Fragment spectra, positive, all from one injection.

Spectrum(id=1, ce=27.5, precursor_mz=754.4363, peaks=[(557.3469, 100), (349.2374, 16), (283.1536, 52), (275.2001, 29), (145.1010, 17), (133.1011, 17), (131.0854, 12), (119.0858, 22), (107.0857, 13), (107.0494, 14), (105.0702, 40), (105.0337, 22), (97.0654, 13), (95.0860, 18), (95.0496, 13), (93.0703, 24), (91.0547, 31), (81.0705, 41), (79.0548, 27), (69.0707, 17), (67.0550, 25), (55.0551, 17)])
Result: C39H64NO13+; most likely C39H60O13 as [M+NH4]+. No structure assigned.
Annotated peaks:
- m/z 557.3469 C33H49O7+ (loss of C6H15NO6)
- m/z 349.2374 C21H33O4+
- m/z 283.1536 C15H23O5+
- m/z 275.2001 C18H27O2+
- m/z 145.1010 C11H13+
- m/z 133.1011 C10H13+
- m/z 131.0854 C10H11+
- m/z 119.0858 C9H11+
- m/z 107.0857 C8H11+
- m/z 107.0494 C7H7O+
- m/z 105.0702 C8H9+
- m/z 105.0337 C7H5O+
- m/z 97.0654 C6H9O+
- m/z 95.0860 C7H11+
- m/z 95.0496 C6H7O+
- m/z 93.0703 C7H9+
- m/z 91.0547 C7H7+
- m/z 81.0705 C6H9+
- m/z 79.0548 C6H7+
- m/z 69.0707 C5H9+
- m/z 67.0550 C5H7+
- m/z 55.0551 C4H7+

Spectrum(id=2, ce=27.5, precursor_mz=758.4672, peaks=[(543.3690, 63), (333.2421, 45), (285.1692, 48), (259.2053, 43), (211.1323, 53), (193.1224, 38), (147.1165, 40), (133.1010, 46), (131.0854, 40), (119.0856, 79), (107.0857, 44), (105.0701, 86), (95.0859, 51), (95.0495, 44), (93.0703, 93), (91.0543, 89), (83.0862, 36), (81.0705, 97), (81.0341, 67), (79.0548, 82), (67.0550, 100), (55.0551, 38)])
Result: Ion formula probably C39H68NO13+.
Annotated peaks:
- m/z 333.2421 C21H33O3+
- m/z 285.1692 C15H25O5+
- m/z 259.2053 C18H27O+
- m/z 211.1323 C12H19O3+
- m/z 193.1224 C12H17O2+
- m/z 147.1165 C11H15+
- m/z 133.1010 C10H13+
- m/z 131.0854 C10H11+
- m/z 119.0856 C9H11+
- m/z 107.0857 C8H11+
- m/z 105.0701 C8H9+
- m/z 95.0859 C7H11+
- m/z 95.0495 C6H7O+
- m/z 93.0703 C7H9+
- m/z 91.0543 C7H7+
- m/z 83.0862 C6H11+
- m/z 81.0705 C6H9+
- m/z 81.0341 C5H5O+
- m/z 79.0548 C6H7+
- m/z 67.0550 C5H7+
- m/z 55.0551 C4H7+

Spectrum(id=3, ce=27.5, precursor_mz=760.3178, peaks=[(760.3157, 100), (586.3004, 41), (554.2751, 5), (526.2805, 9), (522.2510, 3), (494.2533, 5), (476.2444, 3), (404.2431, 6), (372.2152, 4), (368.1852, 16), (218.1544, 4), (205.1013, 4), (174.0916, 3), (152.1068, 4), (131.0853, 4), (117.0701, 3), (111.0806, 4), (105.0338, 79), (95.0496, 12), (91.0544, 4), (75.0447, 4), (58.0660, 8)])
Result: C38H50NO15+; most likely C38H49NO15 as [M+H]+. No structure assigned.
Annotated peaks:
- m/z 760.3157 precursor
- m/z 586.3004 C32H44NO9+ (loss of C6H6O6)
- m/z 554.2751 C31H40NO8+
- m/z 526.2805 C30H40NO7+
- m/z 494.2533 C29H36NO6+
- m/z 404.2431 C23H34NO5+
- m/z 368.1852 C22H26NO4+
- m/z 218.1544 C14H20NO+
- m/z 205.1013 C16H13+
- m/z 174.0916 C11H12NO+
- m/z 152.1068 C9H14NO+
- m/z 131.0853 C10H11+
- m/z 111.0806 C7H11O+
- m/z 105.0338 C7H5O+
- m/z 95.0496 C6H7O+
- m/z 91.0544 C7H7+
- m/z 75.0447 C3H7O2+
- m/z 58.0660 C3H8N+

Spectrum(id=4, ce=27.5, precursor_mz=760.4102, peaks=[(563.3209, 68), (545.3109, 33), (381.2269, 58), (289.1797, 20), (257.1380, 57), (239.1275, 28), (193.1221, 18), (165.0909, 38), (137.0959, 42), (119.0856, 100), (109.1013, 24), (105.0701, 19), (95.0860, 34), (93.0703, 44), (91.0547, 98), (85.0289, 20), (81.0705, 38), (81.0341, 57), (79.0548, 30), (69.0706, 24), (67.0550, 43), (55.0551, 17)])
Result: Fragments with one fitting formula: 119.0856 C9H11+, 109.1013 C8H13+, 105.0701 C8H9+, 95.0860 C7H11+, 93.0703 C7H9+, 91.0547 C7H7+, 85.0289 C4H5O2+, 81.0705 C6H9+, 81.0341 C5H5O+, 79.0548 C6H7+, 69.0706 C5H9+, 67.0550 C5H7+.

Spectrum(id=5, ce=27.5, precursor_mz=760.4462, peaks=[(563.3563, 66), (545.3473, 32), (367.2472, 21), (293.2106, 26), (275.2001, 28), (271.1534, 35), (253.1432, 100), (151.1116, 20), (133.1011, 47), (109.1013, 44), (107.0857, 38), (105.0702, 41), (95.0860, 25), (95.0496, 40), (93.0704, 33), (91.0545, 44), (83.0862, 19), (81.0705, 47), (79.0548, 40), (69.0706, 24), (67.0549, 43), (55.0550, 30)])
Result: Ion formula probably C38H66NO14+.
Annotated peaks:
- m/z 563.3563 C32H51O8+ (loss of C6H15NO6)
- m/z 367.2472 C21H35O5+
- m/z 293.2106 C18H29O3+
- m/z 275.2001 C18H27O2+
- m/z 271.1534 C14H23O5+
- m/z 253.1432 C14H21O4+
- m/z 151.1116 C10H15O+
- m/z 133.1011 C10H13+
- m/z 109.1013 C8H13+
- m/z 107.0857 C8H11+
- m/z 105.0702 C8H9+
- m/z 95.0860 C7H11+
- m/z 95.0496 C6H7O+
- m/z 93.0704 C7H9+
- m/z 91.0545 C7H7+
- m/z 83.0862 C6H11+
- m/z 81.0705 C6H9+
- m/z 79.0548 C6H7+
- m/z 69.0706 C5H9+
- m/z 67.0549 C5H7+
- m/z 55.0550 C4H7+

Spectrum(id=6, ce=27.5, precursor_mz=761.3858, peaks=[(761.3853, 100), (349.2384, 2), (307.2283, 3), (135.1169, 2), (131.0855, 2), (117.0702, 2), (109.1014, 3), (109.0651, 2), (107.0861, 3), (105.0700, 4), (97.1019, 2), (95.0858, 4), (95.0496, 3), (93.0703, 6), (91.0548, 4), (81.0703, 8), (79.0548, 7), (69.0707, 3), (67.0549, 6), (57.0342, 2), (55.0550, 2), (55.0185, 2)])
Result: Fragments with one fitting formula: 135.1169 C10H15+, 131.0855 C10H11+, 117.0702 C9H9+, 109.1014 C8H13+, 109.0651 C7H9O+, 107.0861 C8H11+, 105.0700 C8H9+, 97.1019 C7H13+, 95.0858 C7H11+, 95.0496 C6H7O+, 93.0703 C7H9+, 91.0548 C7H7+, 81.0703 C6H9+, 79.0548 C6H7+, 69.0707 C5H9+, 67.0549 C5H7+, 57.0342 C3H5O+, 55.0550 C4H7+, 55.0185 C3H3O+.

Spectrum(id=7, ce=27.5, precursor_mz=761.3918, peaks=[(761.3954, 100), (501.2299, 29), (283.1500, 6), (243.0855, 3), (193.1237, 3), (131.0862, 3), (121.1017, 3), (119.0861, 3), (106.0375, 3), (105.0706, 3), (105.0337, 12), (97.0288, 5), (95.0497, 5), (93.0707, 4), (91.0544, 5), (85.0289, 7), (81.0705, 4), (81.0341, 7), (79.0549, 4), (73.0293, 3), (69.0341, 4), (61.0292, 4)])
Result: C35H62NaO16+; most likely C35H62O16 as [M+Na]+. No structure assigned.
Annotated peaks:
- m/z 761.3954 precursor
- m/z 501.2299 C22H38NaO11+
- m/z 243.0855 C11H15O6+
- m/z 131.0862 C10H11+
- m/z 121.1017 C9H13+
- m/z 119.0861 C9H11+
- m/z 105.0706 C8H9+
- m/z 105.0337 C7H5O+
- m/z 97.0288 C5H5O2+
- m/z 95.0497 C6H7O+
- m/z 93.0707 C7H9+
- m/z 91.0544 C7H7+
- m/z 85.0289 C4H5O2+
- m/z 81.0705 C6H9+
- m/z 81.0341 C5H5O+
- m/z 79.0549 C6H7+
- m/z 73.0293 C3H5O2+
- m/z 69.0341 C4H5O+
- m/z 61.0292 C2H5O2+

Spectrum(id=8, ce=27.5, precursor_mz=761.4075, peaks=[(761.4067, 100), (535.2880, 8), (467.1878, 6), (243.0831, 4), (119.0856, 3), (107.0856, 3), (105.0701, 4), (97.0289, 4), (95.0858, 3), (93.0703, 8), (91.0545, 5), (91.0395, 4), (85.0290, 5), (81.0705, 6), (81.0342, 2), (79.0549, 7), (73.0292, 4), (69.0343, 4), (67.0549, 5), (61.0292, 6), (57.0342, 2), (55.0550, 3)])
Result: Fragments with one fitting formula: 119.0856 C9H11+, 107.0856 C8H11+, 105.0701 C8H9+, 97.0289 C5H5O2+, 95.0858 C7H11+, 93.0703 C7H9+, 91.0545 C7H7+, 91.0395 C3H7O3+, 85.0290 C4H5O2+, 81.0705 C6H9+, 81.0342 C5H5O+, 79.0549 C6H7+, 73.0292 C3H5O2+, 69.0343 C4H5O+, 67.0549 C5H7+, 61.0292 C2H5O2+, 57.0342 C3H5O+, 55.0550 C4H7+. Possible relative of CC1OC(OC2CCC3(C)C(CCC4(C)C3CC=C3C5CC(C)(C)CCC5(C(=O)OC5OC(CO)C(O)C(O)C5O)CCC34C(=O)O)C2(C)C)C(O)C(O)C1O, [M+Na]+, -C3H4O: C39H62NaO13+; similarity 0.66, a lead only.

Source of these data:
Study organism: Aconitum carmichaelii
Acquired on: Q Exactive
Title: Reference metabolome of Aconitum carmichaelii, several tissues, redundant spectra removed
